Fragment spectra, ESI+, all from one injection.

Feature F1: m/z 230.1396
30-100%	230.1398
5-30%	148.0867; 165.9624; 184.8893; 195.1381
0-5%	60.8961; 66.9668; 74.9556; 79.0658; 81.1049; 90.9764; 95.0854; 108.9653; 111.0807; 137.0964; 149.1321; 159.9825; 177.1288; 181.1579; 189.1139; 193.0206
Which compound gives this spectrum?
Best ion formula, uncertain: C12H16N5+. The call may need more than this one scan. Elutes at 6.2 min.

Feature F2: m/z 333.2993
30-100%	57.0703 [C4H9+]; 71.0858 [C5H11+]; 89.0597; 151.0965 [C6H15O4+]
5-30%	69.0701 [C5H9+]; 85.1012 [C6H13+]; 90.0630; 97.0647 [C6H9O+]; 109.8850; 123.0806 [C8H11O+]; 125.0180; 128.9537; 133.0859
0-5%	52.9742; 53.0623; 57.9967; 86.0897; 136.8913
Which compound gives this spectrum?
[M+H]+ of C19H40O4; a weak lead is 2-[2-(2-tridecoxyethoxy)ethoxy]ethanol, CCCCCCCCCCCCCOCCOCCOCCO or something close to it. (p = 0.63). Elutes at 6.3 min.
Ranked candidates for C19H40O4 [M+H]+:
  2-[2-(2-tridecoxyethoxy)ethoxy]ethanol, CCCCCCCCCCCCCOCCOCCOCCO (0.63)
  2-[2-[2-(11-methyldodecoxy)ethoxy]ethoxy]ethanol, CC(C)CCCCCCCCCCOCCOCCOCCO (0.04)
  other (0.33)

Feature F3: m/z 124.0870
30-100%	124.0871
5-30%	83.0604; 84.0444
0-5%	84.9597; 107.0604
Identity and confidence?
Best ion formula, uncertain: C6H10N3+. Elutes at 6.3 min.

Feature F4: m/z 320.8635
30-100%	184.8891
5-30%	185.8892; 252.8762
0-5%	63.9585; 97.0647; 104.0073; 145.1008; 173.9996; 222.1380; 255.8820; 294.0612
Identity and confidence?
Reads as inorganic or metal-containing ion. (p = 0.80). Elutes at 6.3 min.

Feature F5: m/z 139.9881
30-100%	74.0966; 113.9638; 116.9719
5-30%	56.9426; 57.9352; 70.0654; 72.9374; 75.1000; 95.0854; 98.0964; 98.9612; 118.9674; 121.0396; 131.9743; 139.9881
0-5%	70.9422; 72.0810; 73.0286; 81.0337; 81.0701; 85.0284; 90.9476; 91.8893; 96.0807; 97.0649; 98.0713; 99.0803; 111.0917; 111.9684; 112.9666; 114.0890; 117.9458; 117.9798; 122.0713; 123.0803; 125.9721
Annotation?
Reads as inorganic or metal-containing ion. A better scan would help confirm this. (p = 0.78). Elutes at 6.3 min.

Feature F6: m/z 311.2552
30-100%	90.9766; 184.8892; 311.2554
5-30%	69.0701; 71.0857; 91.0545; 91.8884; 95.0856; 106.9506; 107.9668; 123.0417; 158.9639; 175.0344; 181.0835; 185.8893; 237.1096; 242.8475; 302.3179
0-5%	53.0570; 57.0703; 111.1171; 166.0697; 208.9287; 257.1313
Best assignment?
Ion formula C17H36NaO3+; adduct and structure open. This ion alone may not settle the call. Elutes at 6.3 min.

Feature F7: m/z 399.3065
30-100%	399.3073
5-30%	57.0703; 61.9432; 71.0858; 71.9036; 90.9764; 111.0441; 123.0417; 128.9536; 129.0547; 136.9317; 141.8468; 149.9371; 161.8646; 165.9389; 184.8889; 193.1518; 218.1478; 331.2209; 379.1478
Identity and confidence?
Best ion formula, uncertain: C21H44NaO5+. This ion alone may not settle the call. Elutes at 6.3 min.

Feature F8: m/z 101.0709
30-100%	59.0608 [C2H7N2+ loss of C2H2O]; 60.0448 [C2H6NO+ loss of C2H3N]
5-30%	101.0709 [C4H9N2O+ (precursor)]
0-5%	56.9652; 79.0179
Identity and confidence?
Best ion formula, uncertain: C4H9N2O+. (p = 0.88). Elutes at 6.4 min.

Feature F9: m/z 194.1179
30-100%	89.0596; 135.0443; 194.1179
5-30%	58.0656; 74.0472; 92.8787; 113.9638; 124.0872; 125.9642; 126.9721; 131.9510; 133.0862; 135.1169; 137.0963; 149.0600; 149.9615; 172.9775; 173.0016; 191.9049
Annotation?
Best ion formula, uncertain: C11H16NO2+. A better scan would help confirm this. Elutes at 6.4 min.

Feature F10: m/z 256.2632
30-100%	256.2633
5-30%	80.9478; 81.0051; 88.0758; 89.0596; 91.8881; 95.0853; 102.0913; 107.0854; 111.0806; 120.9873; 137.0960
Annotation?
Best ion formula, uncertain: C16H34NO+. Elutes at 6.5 min.

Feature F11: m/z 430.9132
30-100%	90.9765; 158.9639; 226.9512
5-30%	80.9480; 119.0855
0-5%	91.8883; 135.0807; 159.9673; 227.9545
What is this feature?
Probably not a sample metabolite as such: salt cluster ion, C6H6O12Na7+. (p = 0.84). Elutes at 6.5 min.

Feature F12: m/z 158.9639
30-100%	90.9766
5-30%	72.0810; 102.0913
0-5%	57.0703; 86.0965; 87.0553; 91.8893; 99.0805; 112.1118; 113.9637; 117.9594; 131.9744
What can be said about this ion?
Reads as inorganic or metal-containing ion. A better scan would help confirm this. (p = 0.78). Elutes at 6.5 min.

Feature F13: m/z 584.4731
30-100%	89.0596 [C4H9O2+]; 133.0860 [C6H13O3+]
5-30%	87.0441 [C4H7O2+]; 90.0631; 91.8875; 134.0894; 177.1121 [C8H17O4+]; 371.2274 [C16H35O9+]
0-5%	56.0582; 71.0858; 90.9766; 97.9578; 118.9693; 140.9951; 150.8320; 160.8794; 276.7985; 527.6711; 573.1561
Best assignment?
[M+NH4]+ of C30H62O9; a weak lead is CCCCCCCCCCCCCCOCCOCCOCCOCCOCCOCCOCCOCCO or something close to it. Likely class: Organooxygen compounds. (p = 0.58). Elutes at 6.5 min.
Ranked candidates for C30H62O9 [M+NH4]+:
  CCCCCCCCCCCCCCOCCOCCOCCOCCOCCOCCOCCOCCO (0.58)
  other (0.42)

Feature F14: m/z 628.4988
30-100%	89.0596 [C4H9O2+]; 133.0861 [C6H13O3+]
5-30%	74.0437; 89.9879; 148.0277; 177.1124 [C8H17O4+]; 198.9574; 201.0336; 391.4135; 469.2345; 614.0677
Identity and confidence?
[M+NH4]+ of C32H66O10; a weak lead is CCCCCCCCCCCCCCOCCOCCOCCOCCOCCOCCOCCOCCOCCO or something close to it. (p = 0.63). Elutes at 6.5 min.
Ranked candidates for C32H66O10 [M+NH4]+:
  CCCCCCCCCCCCCCOCCOCCOCCOCCOCCOCCOCCOCCOCCO (0.63)
  other (0.37)

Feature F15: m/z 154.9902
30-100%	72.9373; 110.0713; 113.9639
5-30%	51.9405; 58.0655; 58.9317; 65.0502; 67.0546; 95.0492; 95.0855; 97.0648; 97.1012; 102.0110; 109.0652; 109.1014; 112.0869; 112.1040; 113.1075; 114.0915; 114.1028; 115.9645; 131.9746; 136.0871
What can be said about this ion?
Probably not a sample metabolite as such: iron adduct ion, FeC4H7N2O+. A better scan would help confirm this. (p = 0.94). Elutes at 6.5 min.

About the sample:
Species: Homo sapiens
Mass spectrometer: Q Exactive
Method: positive mode, Q Exactive
Clinical group: schizophrenia
Material: stool
Data set: Schizophrenia and aging study
Accession: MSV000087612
